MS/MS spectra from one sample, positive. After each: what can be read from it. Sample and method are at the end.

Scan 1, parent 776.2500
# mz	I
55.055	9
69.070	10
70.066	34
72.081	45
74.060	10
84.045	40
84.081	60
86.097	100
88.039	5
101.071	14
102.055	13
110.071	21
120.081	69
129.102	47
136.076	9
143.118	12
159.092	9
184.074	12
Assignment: Low-mass fragments fit 159.092 C10H11N2+, 143.118 C7H15N2O+, 136.076 C8H10NO+, 129.102 C6H13N2O+, 120.081 C8H10N+, 110.071 C5H8N3+, 102.055 C4H8NO2+, 101.071 C4H9N2O+, 88.039 C3H6NO2+, 86.097 C5H12N+, 84.081 C5H10N+, 84.045 C4H6NO+, 74.060 C3H8NO+, 72.081 C4H10N+, 70.066 C4H8N+, 69.070 C5H9+, 55.055 C4H7+. Often a marker: 120.081 (phenylalanine immonium), 110.071 (histidine immonium), 84.081 (lysine or pipecolate immonium); isomers are possible. RT = 278 s

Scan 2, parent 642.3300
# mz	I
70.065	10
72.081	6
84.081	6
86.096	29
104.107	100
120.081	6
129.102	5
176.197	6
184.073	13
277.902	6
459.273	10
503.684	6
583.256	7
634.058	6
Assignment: Low-mass fragments fit 120.081 C8H10N+, 104.107 C5H14NO+, 86.096 C5H12N+, 84.081 C5H10N+, 72.081 C4H10N+, 70.065 C4H8N+. Often a marker: 104.107 (choline); isomers are possible. RT = 252 s

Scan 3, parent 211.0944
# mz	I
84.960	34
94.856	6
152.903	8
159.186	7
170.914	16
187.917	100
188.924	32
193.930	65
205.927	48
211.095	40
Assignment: Likely inorganic or metal-containing ion. RT = 41 s

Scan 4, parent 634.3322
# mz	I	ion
60.081	5	C3H10N+
61.928	3
70.065	8	C4H8N+
84.081	8	C5H10N+
86.097	47	C5H12N+
87.100	4
104.107	78	C5H14NO+
105.111	4
113.105	4
125.000	8	C2H6O4P+
129.103	4
136.075	4
184.074	100	C5H15NO4P+
185.077	6
277.170	4
403.076	4
Assignment: Ion C30H53NO11P+, likely [M+H]+ of C30H52NO11P; structure open. RT = 203 s

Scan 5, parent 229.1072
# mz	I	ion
57.034	13	C3H5O+
59.050	4	C3H7O+
67.055	58	C5H7+
81.070	12	C6H9+
83.086	4
91.054	5	C7H7+
95.086	5	C7H11+
107.049	4	C7H7O+
109.101	100	C8H13+
119.085	5	C9H11+
133.065	3
137.097	3
151.076	3
155.086	3
155.107	10	C9H15O2+ (C2H2O3 lost)
173.117	28	C9H17O3+ (C2O2 lost)
183.080	3
201.127	4
Assignment: Best ion formula, uncertain: C11H17O5+. The call may need more than this one scan. RT = 199 s.
Ranked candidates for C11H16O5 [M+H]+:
COC(=O)C1C(O)OC2OCC3CCC1C32 0.12
loganetin, COC(=O)C1=COC(O)C2C1CC(O)C2C 0.08
none of these 0.80

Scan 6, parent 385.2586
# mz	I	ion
67.055	51	C5H7+
69.070	30	C5H9+
71.086	60	C5H11+
81.070	32	C6H9+
93.070	24	C7H9+
95.086	37	C7H11+
99.081	59	C6H11O+
109.101	100	C8H13+
119.086	22	C9H11+
139.112	44	C9H15O+
151.112	31	C10H15O+
155.107	41	C9H15O2+
173.117	56	C9H17O3+
229.144	45	C12H21O4+
245.047	26
275.201	23	C18H27O2+
293.211	89	C18H29O3+ (C3H8O3 lost)
385.257	22	C21H37O6+ (precursor)
Assignment: A weak lead: MG 18:3;O2, C21H36O6, [M+H]+. RT = 265 s

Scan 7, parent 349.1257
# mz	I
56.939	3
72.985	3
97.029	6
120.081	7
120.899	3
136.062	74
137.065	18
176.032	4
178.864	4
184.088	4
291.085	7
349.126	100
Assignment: Low-mass fragments fit 136.062 C5H6N5+, 120.081 C8H10N+, 97.029 C5H5O2+. Often a marker: 136.062 (protonated adenine); isomers are possible. Candidate ion formulas, none certain: C14H17N6O5+, score 0.22. RT = 162 s

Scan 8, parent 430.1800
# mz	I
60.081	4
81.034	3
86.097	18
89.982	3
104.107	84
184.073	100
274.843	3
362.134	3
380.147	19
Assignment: Low-mass fragments fit 104.107 C5H14NO+, 86.097 C5H12N+. Often a marker: 104.107 (choline); isomers are possible. Candidate ion formulas, none certain: C22H28N3O4S+, score 0.43. RT = 26 s

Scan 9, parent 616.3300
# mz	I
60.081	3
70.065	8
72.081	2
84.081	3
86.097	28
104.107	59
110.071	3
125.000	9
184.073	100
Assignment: Low-mass fragments fit 104.107 C5H14NO+, 86.097 C5H12N+, 70.065 C4H8N+. Often a marker: 104.107 (choline); isomers are possible. RT = 225 s

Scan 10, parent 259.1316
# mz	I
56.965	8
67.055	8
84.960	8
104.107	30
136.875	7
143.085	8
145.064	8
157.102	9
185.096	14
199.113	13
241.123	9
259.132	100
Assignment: Low-mass fragments fit 157.102 C12H13+, 104.107 C5H14NO+, 67.055 C5H7+. Often a marker: 104.107 (choline); isomers are possible. Candidate ion formulas, none certain: C10H20N4O2P+, score 0.14. RT = 238 s

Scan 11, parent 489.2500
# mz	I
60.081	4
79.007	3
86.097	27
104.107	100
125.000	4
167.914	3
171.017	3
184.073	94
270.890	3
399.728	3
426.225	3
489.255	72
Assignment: Low-mass fragments fit 104.107 C5H14NO+, 86.097 C5H12N+. Often a marker: 104.107 (choline); isomers are possible. RT = 229 s

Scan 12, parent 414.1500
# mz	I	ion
60.081	4
86.097	24	C5H12N+
104.107	100	C5H14NO+
105.110	2
125.000	7	C2H6O4P+
129.102	2
184.074	94	C5H15NO4P+
414.152	13	C15H29NO10P+ (precursor)
Assignment: Best ion formula, uncertain: C15H29NO10P+. RT = 24 s

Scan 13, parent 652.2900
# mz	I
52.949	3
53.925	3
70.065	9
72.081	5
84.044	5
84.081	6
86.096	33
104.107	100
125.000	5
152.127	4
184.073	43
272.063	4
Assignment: Low-mass fragments fit 104.107 C5H14NO+, 86.096 C5H12N+, 84.081 C5H10N+, 70.065 C4H8N+. Often a marker: 104.107 (choline); isomers are possible. Candidate ion formulas, none certain: C39H42NO8+, score 0.41. RT = 246 s

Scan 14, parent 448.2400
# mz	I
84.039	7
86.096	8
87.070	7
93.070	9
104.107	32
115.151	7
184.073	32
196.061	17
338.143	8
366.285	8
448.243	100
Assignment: Low-mass fragments fit 104.107 C5H14NO+, 93.070 C7H9+, 86.096 C5H12N+. Often a marker: 104.107 (choline); isomers are possible. RT = 234 s

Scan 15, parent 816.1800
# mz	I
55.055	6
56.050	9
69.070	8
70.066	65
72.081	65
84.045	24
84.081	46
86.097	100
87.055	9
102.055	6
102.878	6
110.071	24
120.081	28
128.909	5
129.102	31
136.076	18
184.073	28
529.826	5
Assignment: Low-mass fragments fit 136.076 C8H10NO+, 129.102 C6H13N2O+, 120.081 C8H10N+, 110.071 C5H8N3+, 102.055 C4H8NO2+, 87.055 C3H7N2O+, 86.097 C5H12N+, 84.081 C5H10N+, 84.045 C4H6NO+, 72.081 C4H10N+, 70.066 C4H8N+, 69.070 C5H9+, 56.050 C3H6N+, 55.055 C4H7+. Often a marker: 136.076 (tyrosine immonium), 120.081 (phenylalanine immonium), 110.071 (histidine immonium); isomers are possible. RT = 285 s

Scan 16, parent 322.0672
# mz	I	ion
71.037	5
84.045	7	C4H6NO+
84.081	8	C5H10N+
86.097	8	C5H12N+
128.963	5
130.050	8	C5H8NO3+
136.063	6
150.092	5	C9H12NO+
175.976	5
196.063	8
202.108	46
208.976	33
224.090	100	C9H15NNaO4+ (H3PO4 lost)
262.985	6
292.997	7
322.066	48	C9H18NNaO8P+ (precursor)
Assignment: Tentatively Phosphopantothenic acid, CC(C)(COP(=O)(O)O)C(O)C(=O)NCCC(=O)O (C9H18NO8P, [M+Na]+). This ion alone may not settle the call. RT = 24 s

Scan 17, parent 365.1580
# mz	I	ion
120.083	5
125.019	6
347.147	54	C17H24NaO6+ (H2O lost)
365.156	100	C17H26NaO7+ (precursor)
Assignment: Best ion formula, uncertain: C17H26NaO7+. A better scan would help confirm this. RT = 194 s

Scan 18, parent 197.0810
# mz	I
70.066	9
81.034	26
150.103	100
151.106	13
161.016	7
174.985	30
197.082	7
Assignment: The ion is C10H13O4+. A better scan would help confirm this. Some main peaks are unassigned, so the spectrum may be mixed. RT = 42 s

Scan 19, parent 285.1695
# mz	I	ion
57.034	19	C3H5O+
81.034	78	C5H5O+
81.070	22	C6H9+
83.086	42	C6H11+
85.029	35	C4H5O2+
91.054	20	C7H7+
95.049	33	C6H7O+
105.070	23	C8H9+
111.080	19	C7H11O+
119.086	23	C9H11+
121.101	22	C9H13+
131.086	10	C10H11+
147.117	46	C11H15+
157.102	24	C12H13+
175.112	39	C12H15O+
193.123	100	C12H17O2+ (C3H8O3 lost)
211.133	64	C12H19O3+ (C3H6O2 lost)
285.171	44	C15H25O5+ (precursor)
Assignment: Ion C15H25O5+, likely [M+H]+ of C15H24O5; structure open. Class: Fatty Acyls. RT = 265 s.
Ranked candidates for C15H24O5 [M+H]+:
O=C(CCCCCCCc1ccco1)OCC(O)CO (in silico) 0.11
CCC=CCC1C(=O)CCC1CC(=O)OCC(O)CO 0.10
none of these 0.79

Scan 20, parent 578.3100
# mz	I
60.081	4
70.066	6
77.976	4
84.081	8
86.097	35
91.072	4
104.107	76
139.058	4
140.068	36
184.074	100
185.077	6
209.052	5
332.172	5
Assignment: Low-mass fragments fit 104.107 C5H14NO+, 86.097 C5H12N+, 84.081 C5H10N+, 70.066 C4H8N+. Often a marker: 104.107 (choline); isomers are possible. RT = 212 s

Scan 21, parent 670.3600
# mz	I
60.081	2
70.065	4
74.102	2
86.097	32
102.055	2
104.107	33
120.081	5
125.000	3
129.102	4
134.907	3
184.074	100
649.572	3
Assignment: Low-mass fragments fit 104.107 C5H14NO+, 86.097 C5H12N+. Often a marker: 104.107 (choline); isomers are possible. RT = 236 s

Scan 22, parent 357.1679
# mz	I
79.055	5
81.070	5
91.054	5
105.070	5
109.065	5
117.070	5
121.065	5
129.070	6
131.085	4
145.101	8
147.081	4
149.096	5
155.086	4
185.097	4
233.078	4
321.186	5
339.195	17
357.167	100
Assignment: Low-mass fragments fit 155.086 C12H11+, 149.096 C10H13O+, 145.101 C11H13+, 131.085 C10H11+, 129.070 C10H9+, 121.065 C8H9O+, 117.070 C9H9+, 105.070 C8H9+, 91.054 C7H7+, 81.070 C6H9+, 79.055 C6H7+. Often a marker: 91.054 (benzyl or tropylium); isomers are possible. RT = 255 s

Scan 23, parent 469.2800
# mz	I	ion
60.089	3
69.070	15	C5H9+
81.034	7	C5H5O+
85.028	3
85.062	3
95.049	8	C6H7O+
107.050	7	C7H7O+
121.065	5	C8H9O+
163.112	100	C11H15O+
170.958	4
184.073	4
211.220	4
221.100	6
252.838	4
282.056	3
344.268	5
388.929	4
469.277	37	C25H41O8+ (precursor)
Assignment: Best ion formula, uncertain: C25H41O8+. This ion alone may not settle the call. RT = 245 s

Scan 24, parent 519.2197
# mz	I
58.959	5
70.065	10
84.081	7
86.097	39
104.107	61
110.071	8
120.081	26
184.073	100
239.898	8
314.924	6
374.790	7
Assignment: Low-mass fragments fit 120.081 C8H10N+, 110.071 C5H8N3+, 104.107 C5H14NO+, 86.097 C5H12N+, 84.081 C5H10N+, 70.065 C4H8N+. Often a marker: 120.081 (phenylalanine immonium), 104.107 (choline); isomers are possible. RT = 211 s

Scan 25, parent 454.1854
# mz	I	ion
86.097	22	C5H12N+
93.037	3
104.107	100	C5H14NO+
125.000	7	C2H6O4P+
184.074	83	C5H15NO4P+
185.079	3
351.822	4
436.169	5
454.184	9	C18H33NO10P+ (precursor)
Assignment: Best ion formula, uncertain: C18H33NO10P+. RT = 27 s

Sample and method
Organism or sample type: Mus musculus
Acquired on: Q Exactive
Preparation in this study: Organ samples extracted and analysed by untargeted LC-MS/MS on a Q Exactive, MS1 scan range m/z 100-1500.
Sample: material: heart; sex: female
Data set: ABX 3D Mouse Plates 22-28
